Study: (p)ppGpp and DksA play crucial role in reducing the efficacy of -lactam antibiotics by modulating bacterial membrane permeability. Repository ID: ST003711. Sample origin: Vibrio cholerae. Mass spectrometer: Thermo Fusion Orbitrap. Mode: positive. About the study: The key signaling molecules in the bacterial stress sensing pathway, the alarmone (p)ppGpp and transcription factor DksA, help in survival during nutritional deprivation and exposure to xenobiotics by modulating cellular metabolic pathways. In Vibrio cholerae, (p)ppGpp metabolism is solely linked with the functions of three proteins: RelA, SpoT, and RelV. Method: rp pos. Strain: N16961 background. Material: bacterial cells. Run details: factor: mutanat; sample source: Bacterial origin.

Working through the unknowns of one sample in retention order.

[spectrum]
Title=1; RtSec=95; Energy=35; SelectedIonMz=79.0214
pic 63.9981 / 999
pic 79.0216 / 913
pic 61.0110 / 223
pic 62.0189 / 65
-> Dimethyl sulfoxide, C[S+](C)[O-]; C2H6OS, [M+H]+. No standard was run.
Peaks: 79.0216 C2H7OS+ (precursor) | 61.0110 C2H5S+ (loss of H2O)
Candidates for C2H6OS [M+H]+, with the chance of each: Dimethyl sulfoxide, C[S+](C)[O-], p=90% | not listed, p=10%

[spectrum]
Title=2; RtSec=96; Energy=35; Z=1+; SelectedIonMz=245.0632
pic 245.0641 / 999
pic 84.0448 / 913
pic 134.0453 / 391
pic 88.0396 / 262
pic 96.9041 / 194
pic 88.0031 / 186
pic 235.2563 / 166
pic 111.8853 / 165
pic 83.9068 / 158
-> Fragments with one fitting formula: 88.0396 C3H6NO2+, 84.0448 C4H6NO+. No formula scored well. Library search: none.

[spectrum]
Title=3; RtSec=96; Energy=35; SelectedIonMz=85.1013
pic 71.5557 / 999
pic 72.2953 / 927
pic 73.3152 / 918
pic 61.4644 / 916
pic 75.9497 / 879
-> Tentative composition C6H13+. A better scan would help confirm this. Some main peaks are unassigned, so the spectrum may be mixed. The spectrum may be mixed.

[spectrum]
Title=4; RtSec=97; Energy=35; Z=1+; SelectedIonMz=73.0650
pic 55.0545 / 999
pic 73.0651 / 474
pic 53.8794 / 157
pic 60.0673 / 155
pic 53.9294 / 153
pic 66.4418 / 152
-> The ion is C4H9O+.
Peaks: 73.0651 C4H9O+ (precursor) | 55.0545 C4H7+ (loss of H2O)
Candidates for C4H8O [M+H]+, with the chance of each: 2-methylpropanal, CC(C)C=O, p=34% | Butanone, CCC(C)=O, p=11% | Butanal, CCCC=O, p=8% | not listed, p=47%

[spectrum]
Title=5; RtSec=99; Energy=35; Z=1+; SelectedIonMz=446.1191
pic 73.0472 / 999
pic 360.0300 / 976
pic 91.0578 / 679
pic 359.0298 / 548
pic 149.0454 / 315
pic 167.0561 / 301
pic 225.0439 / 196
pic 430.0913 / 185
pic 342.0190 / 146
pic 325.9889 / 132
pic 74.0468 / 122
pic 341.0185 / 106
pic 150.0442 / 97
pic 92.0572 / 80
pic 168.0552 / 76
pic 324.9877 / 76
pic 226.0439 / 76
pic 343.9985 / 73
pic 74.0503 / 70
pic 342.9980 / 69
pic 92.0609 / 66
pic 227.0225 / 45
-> Reads as siloxane background ion.

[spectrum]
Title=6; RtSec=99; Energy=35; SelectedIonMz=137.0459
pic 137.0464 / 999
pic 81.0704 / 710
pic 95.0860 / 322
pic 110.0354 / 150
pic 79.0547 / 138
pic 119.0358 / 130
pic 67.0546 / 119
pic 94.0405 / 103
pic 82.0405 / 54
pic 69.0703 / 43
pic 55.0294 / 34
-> Ion C5H5N4O+, likely [M+H]+ of C5H4N4O; structure open.

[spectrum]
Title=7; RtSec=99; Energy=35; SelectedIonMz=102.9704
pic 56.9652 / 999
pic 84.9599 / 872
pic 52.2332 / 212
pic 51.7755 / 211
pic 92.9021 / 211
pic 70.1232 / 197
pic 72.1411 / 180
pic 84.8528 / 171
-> Reads as inorganic or metal-containing ion. A better scan would help confirm this.

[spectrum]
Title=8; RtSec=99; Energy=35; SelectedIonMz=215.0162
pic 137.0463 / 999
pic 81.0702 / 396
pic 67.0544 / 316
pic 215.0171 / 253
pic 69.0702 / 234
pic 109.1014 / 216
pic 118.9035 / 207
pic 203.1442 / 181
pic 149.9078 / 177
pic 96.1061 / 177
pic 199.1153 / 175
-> Tentative composition C6H8NaO7+. This ion alone may not settle the call. Some main peaks are unassigned, so the spectrum may be mixed.

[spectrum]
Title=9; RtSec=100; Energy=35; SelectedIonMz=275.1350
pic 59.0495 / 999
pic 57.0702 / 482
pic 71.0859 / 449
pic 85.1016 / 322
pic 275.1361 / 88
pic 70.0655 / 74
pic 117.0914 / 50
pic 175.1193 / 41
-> Tentative composition C10H19N4O5+. This spectrum alone may not be enough to confirm it. The spectrum may be mixed.
Peaks: 275.1361 C10H19N4O5+ (precursor) | 175.1193 C6H15N4O2+ (loss of C4H4O3) | 117.0914 C6H13O2+ (loss of C4H6N4O3) | 85.1016 C6H13+ (loss of C4H6N4O5) | 71.0859 C5H11+ | 70.0655 C4H8N+ | 59.0495 C3H7O+ | 57.0702 C4H9+

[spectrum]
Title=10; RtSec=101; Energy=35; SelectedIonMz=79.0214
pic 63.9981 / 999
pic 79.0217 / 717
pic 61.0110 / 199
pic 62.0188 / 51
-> Dimethyl sulfoxide, C[S+](C)[O-]; C2H6OS, [M+H]+. No standard was run.
Peaks: 79.0217 C2H7OS+ (precursor) | 61.0110 C2H5S+ (loss of H2O)
Candidates for C2H6OS [M+H]+, with the chance of each: Dimethyl sulfoxide, C[S+](C)[O-], p=90% | not listed, p=10%

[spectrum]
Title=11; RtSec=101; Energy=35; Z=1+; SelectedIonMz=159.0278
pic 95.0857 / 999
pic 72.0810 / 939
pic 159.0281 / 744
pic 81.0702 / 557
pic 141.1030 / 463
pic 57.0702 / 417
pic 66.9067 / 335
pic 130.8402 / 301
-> The ion is C5H4N4NaO+. This ion alone may not settle the call. Some main peaks are unassigned, so the spectrum may be mixed.

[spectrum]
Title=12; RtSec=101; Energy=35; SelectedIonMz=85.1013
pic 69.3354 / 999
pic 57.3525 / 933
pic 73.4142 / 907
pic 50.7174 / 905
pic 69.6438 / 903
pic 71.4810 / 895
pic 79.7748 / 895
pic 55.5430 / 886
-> Tentative composition C6H13+. A better scan would help confirm this. Some main peaks are unassigned, so the spectrum may be mixed. The spectrum may be mixed.

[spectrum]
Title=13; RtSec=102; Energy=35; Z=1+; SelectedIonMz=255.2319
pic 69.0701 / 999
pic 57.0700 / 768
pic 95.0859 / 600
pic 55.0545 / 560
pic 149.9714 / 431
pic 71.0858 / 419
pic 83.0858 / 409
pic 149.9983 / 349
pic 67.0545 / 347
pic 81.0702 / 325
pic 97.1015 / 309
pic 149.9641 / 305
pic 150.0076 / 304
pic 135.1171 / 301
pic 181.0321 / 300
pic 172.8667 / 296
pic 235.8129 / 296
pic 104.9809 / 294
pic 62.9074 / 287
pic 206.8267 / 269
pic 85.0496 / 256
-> Ion C16H31O2+, likely [M+H]+ of C16H30O2; structure open. The spectrum may be mixed.
Peaks: 135.1171 C10H15+ (loss of C6H16O2) | 97.1015 C7H13+ (loss of C9H18O2) | 95.0859 C7H11+ (loss of C9H20O2) | 83.0858 C6H11+ (loss of C10H20O2) | 81.0702 C6H9+ (loss of C10H22O2) | 71.0858 C5H11+ (loss of C11H20O2) | 69.0701 C5H9+ (loss of C11H22O2) | 67.0545 C5H7+ (loss of C11H24O2) | 57.0700 C4H9+ (loss of C12H22O2) | 55.0545 C4H7+

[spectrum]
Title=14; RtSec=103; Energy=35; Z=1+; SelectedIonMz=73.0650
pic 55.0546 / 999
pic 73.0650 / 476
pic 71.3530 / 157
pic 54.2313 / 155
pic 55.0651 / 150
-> The ion is C4H9O+. A better scan would help confirm this.
Peaks: 73.0650 C4H9O+ (precursor) | 55.0546 C4H7+ (loss of H2O)
Candidates for C4H8O [M+H]+, with the chance of each: Butanone, CCC(C)=O, p=29% | 2-methylpropanal, CC(C)C=O, p=18% | Butanal, CCCC=O, p=9% | not listed, p=44%

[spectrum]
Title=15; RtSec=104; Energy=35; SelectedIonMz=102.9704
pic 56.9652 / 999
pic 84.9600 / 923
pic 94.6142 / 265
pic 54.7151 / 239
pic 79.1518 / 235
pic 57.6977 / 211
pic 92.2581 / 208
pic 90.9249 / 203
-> Reads as inorganic or metal-containing ion. A better scan would help confirm this.

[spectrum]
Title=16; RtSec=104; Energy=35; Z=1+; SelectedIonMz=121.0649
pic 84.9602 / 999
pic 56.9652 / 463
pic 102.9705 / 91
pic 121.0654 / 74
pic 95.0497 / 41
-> The ion is C8H9O+. May be an in-source fragment. Some main peaks are unassigned, so the spectrum may be mixed. The spectrum may be mixed.

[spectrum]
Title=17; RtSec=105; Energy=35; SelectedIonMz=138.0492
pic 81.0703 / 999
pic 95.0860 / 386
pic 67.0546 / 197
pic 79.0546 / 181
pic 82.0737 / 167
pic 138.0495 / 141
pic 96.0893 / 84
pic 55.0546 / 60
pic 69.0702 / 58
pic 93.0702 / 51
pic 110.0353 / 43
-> The ion is C5H5N4O+. What was isolated is the M+1 isotope of that ion. The spectrum may be mixed.

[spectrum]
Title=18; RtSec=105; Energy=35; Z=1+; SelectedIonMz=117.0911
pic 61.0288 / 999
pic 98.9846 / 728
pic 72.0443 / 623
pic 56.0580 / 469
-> Ion C6H13O2+, likely [M+H]+ of C6H12O2; structure open. Some main peaks are unassigned, so the spectrum may be mixed.

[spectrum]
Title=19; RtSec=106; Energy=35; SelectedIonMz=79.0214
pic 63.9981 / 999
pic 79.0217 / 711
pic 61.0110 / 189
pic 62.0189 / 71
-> Likely Dimethyl sulfoxide, C[S+](C)[O-] (C2H6OS, [M+H]+). A better scan would help confirm this.
Peaks: 79.0217 C2H7OS+ (precursor) | 61.0110 C2H5S+ (loss of H2O)
Candidates for C2H6OS [M+H]+, with the chance of each: Dimethyl sulfoxide, C[S+](C)[O-], p=84% | not listed, p=16%
